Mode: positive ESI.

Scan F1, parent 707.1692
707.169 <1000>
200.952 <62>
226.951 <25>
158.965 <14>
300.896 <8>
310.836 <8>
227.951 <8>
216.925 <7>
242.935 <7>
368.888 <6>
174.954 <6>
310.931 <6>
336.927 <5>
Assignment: Reads as siloxane background ion. This scan alone may not settle the call. Eluted at 562 s.

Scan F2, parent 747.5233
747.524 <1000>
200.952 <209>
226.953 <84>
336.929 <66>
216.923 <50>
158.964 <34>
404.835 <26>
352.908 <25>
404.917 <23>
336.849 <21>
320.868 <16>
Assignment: Ion formula probably C38H76NaO12+. This scan alone may not settle the call. Eluted at 528 s.

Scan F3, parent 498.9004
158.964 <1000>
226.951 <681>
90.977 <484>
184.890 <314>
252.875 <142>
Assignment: Reads as inorganic or metal-containing ion. Eluted at 550 s.

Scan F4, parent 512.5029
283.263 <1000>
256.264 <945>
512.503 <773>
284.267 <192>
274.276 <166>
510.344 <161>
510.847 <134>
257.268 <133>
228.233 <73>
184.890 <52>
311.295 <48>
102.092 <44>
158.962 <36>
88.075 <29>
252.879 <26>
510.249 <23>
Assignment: The ion is C32H66NO3+. This scan alone may not settle the call. Eluted at 542 s.
Peaks:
512.503 C32H66NO3+ precursor
311.295 C20H39O2+
283.263 C18H35O2+
256.264 C16H34NO+
102.092 C5H12NO+

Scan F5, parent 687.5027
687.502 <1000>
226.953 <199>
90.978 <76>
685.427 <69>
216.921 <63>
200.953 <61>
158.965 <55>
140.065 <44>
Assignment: Reads as inorganic or metal-containing ion. Eluted at 522 s.

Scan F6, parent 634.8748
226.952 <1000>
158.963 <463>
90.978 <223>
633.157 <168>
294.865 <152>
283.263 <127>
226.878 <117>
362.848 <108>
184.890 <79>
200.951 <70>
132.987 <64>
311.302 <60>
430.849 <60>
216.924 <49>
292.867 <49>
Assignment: Reads as inorganic or metal-containing ion. Eluted at 574 s.

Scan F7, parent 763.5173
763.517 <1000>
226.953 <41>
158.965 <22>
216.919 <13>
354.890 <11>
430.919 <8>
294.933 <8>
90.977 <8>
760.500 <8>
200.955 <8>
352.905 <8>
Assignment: Ion formula probably C38H76NaO13+. This scan alone may not settle the call. Eluted at 492 s.

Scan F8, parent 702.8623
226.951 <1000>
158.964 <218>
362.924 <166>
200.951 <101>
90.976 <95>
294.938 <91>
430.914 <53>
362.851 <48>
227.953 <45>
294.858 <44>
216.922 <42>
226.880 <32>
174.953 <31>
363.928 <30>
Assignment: Likely salt cluster ion: C7H14O21P2Na9+. Eluted at 575 s.

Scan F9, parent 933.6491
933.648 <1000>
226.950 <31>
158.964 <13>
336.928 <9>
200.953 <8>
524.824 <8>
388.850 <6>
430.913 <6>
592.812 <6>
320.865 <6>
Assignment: Ion formula probably C48H94NaO15+. This ion alone may not settle the call. Eluted at 573 s.

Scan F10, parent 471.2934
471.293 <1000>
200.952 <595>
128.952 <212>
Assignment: Ion formula probably C25H43O8+. This scan alone may not settle the call. Eluted at 480 s.

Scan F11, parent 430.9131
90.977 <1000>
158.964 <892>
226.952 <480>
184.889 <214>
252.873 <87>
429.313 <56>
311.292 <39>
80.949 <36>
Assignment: Likely salt cluster ion: C6H6O12Na7+. Eluted at 573 s.

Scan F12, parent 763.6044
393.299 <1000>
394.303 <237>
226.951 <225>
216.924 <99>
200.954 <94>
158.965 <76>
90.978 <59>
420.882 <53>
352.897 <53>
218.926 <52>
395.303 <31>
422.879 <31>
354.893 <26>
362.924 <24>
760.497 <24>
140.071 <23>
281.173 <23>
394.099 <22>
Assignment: Ion formula probably C44H84NaO8+. This ion alone may not settle the call. Eluted at 544 s.

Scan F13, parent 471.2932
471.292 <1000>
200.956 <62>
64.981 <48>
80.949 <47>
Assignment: Ion formula probably C25H43O8+. This scan alone may not settle the call. Eluted at 474 s.

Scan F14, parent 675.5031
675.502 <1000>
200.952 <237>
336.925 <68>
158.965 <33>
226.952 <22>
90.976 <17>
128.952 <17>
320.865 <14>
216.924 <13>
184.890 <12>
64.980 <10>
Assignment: Reads as inorganic or metal-containing ion. Eluted at 540 s.

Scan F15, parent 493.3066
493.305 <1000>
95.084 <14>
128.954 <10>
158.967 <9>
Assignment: Ion formula probably C30H41N2O4+. This scan alone may not settle the call. Eluted at 473 s.

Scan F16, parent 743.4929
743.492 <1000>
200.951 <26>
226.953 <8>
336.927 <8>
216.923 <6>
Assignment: Tentatively CCCCCC=CCC=CCCCCCCCC(=O)OCCOCCOCCOCCOCCOCCOCCOCCOCCOCCO or a related isomer (C38H72O12, [M+Na]+). This ion alone may not settle the call. Eluted at 479 s.
Peaks:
743.492 C38H72NaO12+ precursor
200.951 C2HO11+

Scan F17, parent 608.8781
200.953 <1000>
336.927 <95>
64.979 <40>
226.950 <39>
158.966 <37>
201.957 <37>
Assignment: Reads as inorganic or metal-containing ion. Eluted at 563 s.

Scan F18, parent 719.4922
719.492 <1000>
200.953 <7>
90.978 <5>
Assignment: Ion formula probably C36H72NaO12+. This ion alone may not settle the call. Eluted at 492 s.

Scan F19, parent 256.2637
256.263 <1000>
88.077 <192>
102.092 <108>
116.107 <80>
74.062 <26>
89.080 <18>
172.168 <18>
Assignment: The ion is C16H34NO+. This scan alone may not settle the call. Eluted at 467 s.

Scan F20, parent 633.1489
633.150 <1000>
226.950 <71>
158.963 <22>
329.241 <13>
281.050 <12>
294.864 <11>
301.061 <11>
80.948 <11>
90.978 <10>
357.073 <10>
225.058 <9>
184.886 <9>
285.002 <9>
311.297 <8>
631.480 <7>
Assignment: Ion formula probably C33H31Cl2N4O3S+. This scan alone may not settle the call. Eluted at 532 s.

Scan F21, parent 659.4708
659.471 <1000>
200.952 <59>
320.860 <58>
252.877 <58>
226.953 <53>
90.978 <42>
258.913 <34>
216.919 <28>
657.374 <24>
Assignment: Ion formula probably C34H68NaO10+. This ion alone may not settle the call. Eluted at 531 s.

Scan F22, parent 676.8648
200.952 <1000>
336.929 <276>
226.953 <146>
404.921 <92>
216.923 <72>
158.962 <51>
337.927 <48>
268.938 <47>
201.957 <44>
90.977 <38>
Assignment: Reads as inorganic or metal-containing ion. Eluted at 557 s.

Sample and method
Source given for the study: Marine Sediment
Mass spectrometer: impact
Study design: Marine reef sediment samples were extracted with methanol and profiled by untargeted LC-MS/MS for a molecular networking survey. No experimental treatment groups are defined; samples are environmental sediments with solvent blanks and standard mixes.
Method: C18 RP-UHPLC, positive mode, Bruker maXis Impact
Extract: 50% methanol
Material: marine reef sediment
Dataset: SEED Sediment Samples Dec 2018
MassIVE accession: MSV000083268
